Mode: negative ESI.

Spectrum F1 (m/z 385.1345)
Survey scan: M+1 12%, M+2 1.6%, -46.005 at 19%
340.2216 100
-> Tentative composition C14H25O12-. This ion alone may not settle the call. Much of the strong signal is not assigned to this ion. Observed at 23.4 min. CE 35.

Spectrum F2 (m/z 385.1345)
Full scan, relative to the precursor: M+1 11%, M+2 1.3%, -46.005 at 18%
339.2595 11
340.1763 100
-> Tentative composition C14H25O12-. This ion alone may not settle the call. Much of the strong signal is not assigned to this ion. Observed at 23.4 min. CE 35.

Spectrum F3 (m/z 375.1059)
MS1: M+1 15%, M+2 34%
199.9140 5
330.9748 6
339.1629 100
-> Tentative composition C13H24ClO10-. This ion alone may not settle the call. Much of the strong signal is not assigned to this ion. Observed at 23.4 min. CE 35.

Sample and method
Listed for the study as a whole: Petroselinum crispum, blank sample
Mass spectrometer: LTQ-FT (Thermo Fisher Scientific)
Sample: cultivar: Paramount; treatment: cultivation shelf grown; tissue: root
Study: LC-MS analysis of parsley
